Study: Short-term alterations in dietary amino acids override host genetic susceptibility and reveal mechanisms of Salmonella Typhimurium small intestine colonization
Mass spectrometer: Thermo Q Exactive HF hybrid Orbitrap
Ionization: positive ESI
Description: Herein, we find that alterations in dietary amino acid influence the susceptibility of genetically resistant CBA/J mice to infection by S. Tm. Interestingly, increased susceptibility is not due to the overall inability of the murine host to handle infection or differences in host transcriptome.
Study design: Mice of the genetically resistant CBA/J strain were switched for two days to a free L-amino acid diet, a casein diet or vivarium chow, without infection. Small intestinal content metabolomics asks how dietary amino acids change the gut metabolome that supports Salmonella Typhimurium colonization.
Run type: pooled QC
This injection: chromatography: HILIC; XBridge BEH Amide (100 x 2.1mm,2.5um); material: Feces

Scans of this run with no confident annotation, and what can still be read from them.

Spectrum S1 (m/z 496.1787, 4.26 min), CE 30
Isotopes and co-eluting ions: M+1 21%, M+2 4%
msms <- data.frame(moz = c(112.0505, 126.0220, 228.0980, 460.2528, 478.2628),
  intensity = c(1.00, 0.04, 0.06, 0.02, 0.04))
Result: Candidate ion formulas, none certain: C19H34N3O8S2+ (score 0.24, explains 73%). Low-mass fragments fit 112.0505 C4H6N3O+.

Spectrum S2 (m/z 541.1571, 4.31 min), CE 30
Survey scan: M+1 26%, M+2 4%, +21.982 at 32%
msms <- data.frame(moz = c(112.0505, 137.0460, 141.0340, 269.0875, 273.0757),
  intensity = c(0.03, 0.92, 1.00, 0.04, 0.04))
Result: Candidate ion formulas, none certain: C17H31N6O10P2+ (score 0.15, explains 96%). Low-mass fragments fit 137.0460 C5H5N4O+.

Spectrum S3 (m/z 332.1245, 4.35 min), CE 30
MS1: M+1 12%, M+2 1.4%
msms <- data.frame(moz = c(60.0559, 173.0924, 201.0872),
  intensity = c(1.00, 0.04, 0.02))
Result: Candidate ion formulas, none certain: C16H18N3O5+ (score 0.62, explains 87%). If right, neutral C16H17N3O5, [M+H]+.

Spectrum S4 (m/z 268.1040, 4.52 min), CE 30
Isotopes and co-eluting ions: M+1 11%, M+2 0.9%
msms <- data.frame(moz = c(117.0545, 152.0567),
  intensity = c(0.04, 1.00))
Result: [M+H]+ of C10H13N5O4, probably 2'-Deoxyguanosine, N=c1nc(O)c2ncn(C3CC(O)C(CO)O3)c2[nH]1. Likely class: Purine nucleosides. Confidence 0.81.
Peak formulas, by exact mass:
- m/z 152.0567 C5H6N5O+ from *n1cnc2c(O)nc(=N)[nH]c21
Structure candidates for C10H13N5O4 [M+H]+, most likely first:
- 2'-Deoxyguanosine, N=c1nc(O)c2ncn(C3CC(O)C(CO)O3)c2[nH]1, p=0.81
- Nc1nc(=O)[nH]c2c1ncn2C1CC(O)C(CO)O1, p=0.05
- none of these, p=0.14

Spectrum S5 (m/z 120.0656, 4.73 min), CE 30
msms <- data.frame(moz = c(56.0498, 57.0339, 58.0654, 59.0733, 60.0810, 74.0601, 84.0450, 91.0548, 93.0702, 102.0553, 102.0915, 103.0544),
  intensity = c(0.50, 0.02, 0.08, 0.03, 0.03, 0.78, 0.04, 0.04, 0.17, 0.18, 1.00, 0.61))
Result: Composition C4H10NO3+; not identified further. The spectrum may be mixed.

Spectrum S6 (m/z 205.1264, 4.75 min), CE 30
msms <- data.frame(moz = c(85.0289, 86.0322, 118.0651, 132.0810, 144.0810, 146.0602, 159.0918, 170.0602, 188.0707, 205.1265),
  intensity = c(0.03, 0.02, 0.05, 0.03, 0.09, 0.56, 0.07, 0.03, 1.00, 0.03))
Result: Composition C9H18NO4+; not identified further. What was isolated is the M+1 isotope of that ion. The spectrum may be mixed.

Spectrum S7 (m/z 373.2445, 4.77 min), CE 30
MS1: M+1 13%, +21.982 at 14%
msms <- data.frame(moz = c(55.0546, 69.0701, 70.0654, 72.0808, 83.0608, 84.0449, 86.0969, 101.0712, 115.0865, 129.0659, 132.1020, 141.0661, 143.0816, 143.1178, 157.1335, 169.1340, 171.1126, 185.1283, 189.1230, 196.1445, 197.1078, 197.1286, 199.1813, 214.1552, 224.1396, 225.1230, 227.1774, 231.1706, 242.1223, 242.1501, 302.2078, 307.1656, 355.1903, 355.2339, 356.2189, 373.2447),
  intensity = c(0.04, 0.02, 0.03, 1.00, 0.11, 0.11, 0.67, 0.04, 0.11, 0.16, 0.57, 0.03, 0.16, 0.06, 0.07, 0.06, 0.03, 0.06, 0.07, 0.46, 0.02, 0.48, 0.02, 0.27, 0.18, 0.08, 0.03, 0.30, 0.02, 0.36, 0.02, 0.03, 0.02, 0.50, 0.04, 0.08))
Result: [M+H]+ of C17H32N4O5; a weak lead is Gln-Leu-Ile, CCC(C)C(NC(=O)C(CC(C)C)NC(=O)C(N)CCC(N)=O)C(=O)O or something close to it. Confidence 0.52.
Peak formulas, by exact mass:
- m/z 373.2447 precursor
- m/z 356.2189 C17H30N3O5+ (NH3 lost)
- m/z 355.2339 C17H31N4O4+ (H2O lost)
- m/z 242.1501 C11H20N3O3+
- m/z 231.1706 C11H23N2O3+
- m/z 225.1230 C11H17N2O3+
- m/z 224.1396 C11H18N3O2+
- m/z 214.1552 C10H20N3O2+
- m/z 197.1286 C10H17N2O2+
- m/z 196.1445 C10H18N3O+
- m/z 189.1230 C8H17N2O3+
- m/z 185.1283 C9H17N2O2+
- m/z 169.1340 C9H17N2O+
- m/z 157.1335 C8H17N2O+
- m/z 143.1178 C7H15N2O+
- m/z 143.0816 C6H11N2O2+
- m/z 132.1020 C6H14NO2+
- m/z 129.0659 C5H9N2O2+
- m/z 115.0865 C5H11N2O+
- m/z 101.0712 C4H9N2O+
- m/z 86.0969 C5H12N+
- m/z 84.0449 C4H6NO+
- m/z 83.0608 C4H7N2+
- m/z 72.0808 C4H10N+
- m/z 55.0546 C4H7+
Structure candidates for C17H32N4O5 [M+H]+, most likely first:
- Gln-Ile-Leu, CCC(C)C(NC(=O)C(N)CCC(N)=O)C(=O)NC(CC(C)C)C(=O)O, p=0.08
- Gln-Leu-Ile, CCC(C)C(NC(=O)C(CC(C)C)NC(=O)C(N)CCC(N)=O)C(=O)O, p=0.05
- Gln-Leu-Leu, CC(C)CC(NC(=O)C(CC(C)C)NC(=O)C(N)CCC(N)=O)C(=O)O, p=0.05
- none of these, p=0.82

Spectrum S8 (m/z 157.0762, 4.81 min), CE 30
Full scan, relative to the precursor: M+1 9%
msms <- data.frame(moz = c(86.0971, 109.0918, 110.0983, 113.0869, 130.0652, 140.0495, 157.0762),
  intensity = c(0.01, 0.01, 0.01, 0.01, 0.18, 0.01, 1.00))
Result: Ion C10H9N2+, likely [M+H]+ of C10H8N2; structure open. Confidence 0.80.
Peak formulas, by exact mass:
- m/z 157.0762 precursor
- m/z 140.0495 C10H6N+ (NH3 lost)
- m/z 130.0652 C9H8N+ (HCN lost)

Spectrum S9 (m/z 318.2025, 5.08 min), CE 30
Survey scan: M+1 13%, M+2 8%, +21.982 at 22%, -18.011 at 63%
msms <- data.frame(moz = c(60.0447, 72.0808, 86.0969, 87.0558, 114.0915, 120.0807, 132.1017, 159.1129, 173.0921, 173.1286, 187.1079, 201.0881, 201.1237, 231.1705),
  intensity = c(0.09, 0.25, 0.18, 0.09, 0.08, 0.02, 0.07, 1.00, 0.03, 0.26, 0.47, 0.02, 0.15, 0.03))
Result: [M+H]+ of C14H27N3O5; a weak lead is Ser-Val-Leu, CC(C)CC(NC(=O)C(NC(=O)C(N)CO)C(C)C)C(=O)O or something close to it. Likely class: Carboxylic acids and derivatives. Confidence 0.52.
Peak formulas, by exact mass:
- m/z 201.1237 C9H17N2O3+
- m/z 187.1079 C8H15N2O3+
- m/z 173.1286 C8H17N2O2+
- m/z 159.1129 C7H15N2O2+
- m/z 132.1017 C6H14NO2+
- m/z 114.0915 C6H12NO+
- m/z 87.0558 C3H7N2O+
- m/z 86.0969 C5H12N+
- m/z 72.0808 C4H10N+
- m/z 60.0447 C2H6NO+
Structure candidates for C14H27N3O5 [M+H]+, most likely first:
- Ser-Val-Ile, CCC(C)C(NC(=O)C(NC(=O)C(N)CO)C(C)C)C(=O)O, p=0.20
- Ser-Val-Leu, CC(C)CC(NC(=O)C(NC(=O)C(N)CO)C(C)C)C(=O)O, p=0.15
- Ser-Leu-Val, CC(C)CC(NC(=O)C(N)CO)C(=O)NC(C(=O)O)C(C)C, p=0.07
- none of these, p=0.58

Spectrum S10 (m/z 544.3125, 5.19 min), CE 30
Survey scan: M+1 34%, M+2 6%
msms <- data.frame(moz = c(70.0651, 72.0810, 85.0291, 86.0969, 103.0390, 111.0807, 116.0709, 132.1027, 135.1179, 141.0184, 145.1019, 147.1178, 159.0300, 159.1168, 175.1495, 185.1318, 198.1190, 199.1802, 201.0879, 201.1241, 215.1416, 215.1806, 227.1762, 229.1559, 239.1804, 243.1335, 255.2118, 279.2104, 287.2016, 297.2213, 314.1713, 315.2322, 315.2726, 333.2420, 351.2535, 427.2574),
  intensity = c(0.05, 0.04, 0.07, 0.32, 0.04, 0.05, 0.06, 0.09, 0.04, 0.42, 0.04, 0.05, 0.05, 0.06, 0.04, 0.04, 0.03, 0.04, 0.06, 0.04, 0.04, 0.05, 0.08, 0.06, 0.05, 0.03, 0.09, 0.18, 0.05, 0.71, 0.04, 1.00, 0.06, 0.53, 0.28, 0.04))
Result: Low-mass fragments fit 159.1168 C12H15+, 141.0184 C6H5O4+, 116.0709 C5H10NO2+, 86.0969 C5H12N+.

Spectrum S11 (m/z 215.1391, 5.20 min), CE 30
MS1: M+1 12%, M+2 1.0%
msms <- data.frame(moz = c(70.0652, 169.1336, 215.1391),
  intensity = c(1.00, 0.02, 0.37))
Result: Composition C10H19N2O3+; not identified further. Likely class: Carboxylic acids and derivatives. May be an in-source fragment. Confidence 1.00.
Peak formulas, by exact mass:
- m/z 215.1391 precursor
- m/z 70.0652 C4H8N+

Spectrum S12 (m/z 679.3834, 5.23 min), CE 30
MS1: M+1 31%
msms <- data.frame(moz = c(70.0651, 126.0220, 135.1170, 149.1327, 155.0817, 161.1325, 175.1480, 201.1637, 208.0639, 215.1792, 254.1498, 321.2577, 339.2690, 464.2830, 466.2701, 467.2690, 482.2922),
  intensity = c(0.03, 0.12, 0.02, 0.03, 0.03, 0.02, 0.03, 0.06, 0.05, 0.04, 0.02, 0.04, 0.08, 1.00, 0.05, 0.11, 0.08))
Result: Ion C32H59N2O11S+, likely [M+NH4]+ of C32H55NO11S; structure open.

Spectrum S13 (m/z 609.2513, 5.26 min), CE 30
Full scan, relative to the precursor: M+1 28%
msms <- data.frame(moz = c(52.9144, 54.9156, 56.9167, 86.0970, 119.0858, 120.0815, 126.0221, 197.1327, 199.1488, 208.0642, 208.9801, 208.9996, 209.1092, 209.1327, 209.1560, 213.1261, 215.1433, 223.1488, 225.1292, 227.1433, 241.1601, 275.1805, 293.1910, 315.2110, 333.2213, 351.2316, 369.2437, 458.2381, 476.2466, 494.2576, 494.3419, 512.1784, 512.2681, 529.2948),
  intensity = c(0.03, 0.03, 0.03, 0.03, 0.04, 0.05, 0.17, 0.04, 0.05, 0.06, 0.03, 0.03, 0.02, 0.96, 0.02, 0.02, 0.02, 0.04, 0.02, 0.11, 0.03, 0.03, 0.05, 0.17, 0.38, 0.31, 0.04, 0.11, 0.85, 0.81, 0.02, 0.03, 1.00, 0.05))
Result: Tentative composition C26H45N2O10S2+. Likely class: Steroids and steroid derivatives. Confidence 0.76.
Peak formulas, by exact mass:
- m/z 529.2948 C26H45N2O7S+ (SO3 lost)
- m/z 512.2681 C26H42NO7S+ (H3NO3S lost)
- m/z 458.2381 C22H36NO9+
- m/z 369.2437 C24H33O3+
- m/z 293.1910 C21H25O+
- m/z 227.1433 C16H19O+
- m/z 208.0642 C7H14NO4S+
- m/z 199.1488 C15H19+
- m/z 197.1327 C15H17+
- m/z 126.0221 C2H8NO3S+
- m/z 120.0815 C8H10N+
- m/z 119.0858 C9H11+
Structure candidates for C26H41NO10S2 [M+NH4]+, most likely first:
- CC(CCC(=O)NCCS(=O)(=O)O)C1CCC2C3C(=O)CC4CC(=O)CCC4(C)C3CC(OS(=O)(=O)O)C12C (in silico), p=0.11
- CC(CCC(=O)NCCS(=O)(=O)O)C1CCC2C3C(OS(=O)(=O)O)CC4=CC(=O)CCC4(C)C3CC(O)C12C (in silico), p=0.04
- none of these, p=0.85

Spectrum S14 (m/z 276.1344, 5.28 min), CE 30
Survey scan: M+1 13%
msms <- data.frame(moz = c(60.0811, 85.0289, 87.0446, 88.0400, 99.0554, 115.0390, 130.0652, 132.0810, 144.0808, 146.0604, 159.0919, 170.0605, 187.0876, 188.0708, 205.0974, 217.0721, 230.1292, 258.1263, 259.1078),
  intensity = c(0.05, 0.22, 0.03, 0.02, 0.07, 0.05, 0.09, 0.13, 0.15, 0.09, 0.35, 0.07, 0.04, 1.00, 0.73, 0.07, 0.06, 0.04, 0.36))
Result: [M+H]+ of C14H17N3O3; a weak lead is Alanyl-tryptophan, CC(N)C(=O)NC(Cc1c[nH]c2ccccc12)C(=O)O or something close to it. Likely class: Carboxylic acids and derivatives. Confidence 0.54.
Peak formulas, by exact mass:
- m/z 259.1078 C14H15N2O3+ (NH3 lost)
- m/z 230.1292 C13H16N3O+ (CH2O2 lost)
- m/z 205.0974 C11H13N2O2+ (C3H5NO lost)
- m/z 188.0708 C11H10NO2+ (C3H8N2O lost)
- m/z 187.0876 C11H11N2O+ (C3H7NO2 lost)
- m/z 170.0605 C11H8NO+
- m/z 159.0919 C10H11N2+
- m/z 146.0604 C9H8NO+
- m/z 144.0808 C10H10N+
- m/z 132.0810 C9H10N+
- m/z 130.0652 C9H8N+
- m/z 115.0390 C5H7O3+
- m/z 99.0554 C4H7N2O+
- m/z 85.0289 C4H5O2+
- m/z 60.0811 C3H10N+
Structure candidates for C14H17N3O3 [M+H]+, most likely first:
- Alanyl-tryptophan, CC(N)C(=O)NC(Cc1c[nH]c2ccccc12)C(=O)O, p=0.54
- CC(N)C(=O)NC(Cc1cc2ccccc2[nH]1)C(=O)O, p=0.05
- none of these, p=0.41

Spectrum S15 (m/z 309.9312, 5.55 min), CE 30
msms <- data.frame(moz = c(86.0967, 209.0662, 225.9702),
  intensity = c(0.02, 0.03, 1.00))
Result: Likely inorganic or metal-containing ion. Confidence 0.65.

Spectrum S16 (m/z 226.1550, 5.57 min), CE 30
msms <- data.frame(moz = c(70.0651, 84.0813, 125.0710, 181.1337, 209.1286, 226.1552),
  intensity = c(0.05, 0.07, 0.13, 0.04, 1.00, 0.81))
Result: Ion C11H20N3O2+, likely [M+H]+ of C11H19N3O2; structure open. Likely class: Carboxylic acids and derivatives. Confidence 0.81. The spectrum may be mixed.
Peak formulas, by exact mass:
- m/z 226.1552 precursor
- m/z 209.1286 C11H17N2O2+ (NH3 lost)
- m/z 181.1337 C10H17N2O+ (CH3NO lost)
- m/z 125.0710 C6H9N2O+
- m/z 84.0813 C5H10N+
- m/z 70.0651 C4H8N+
Structure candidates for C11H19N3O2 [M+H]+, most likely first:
- NCCCCC1NC(=O)C2CCCN2C1=O, p=0.30
- none of these, p=0.70
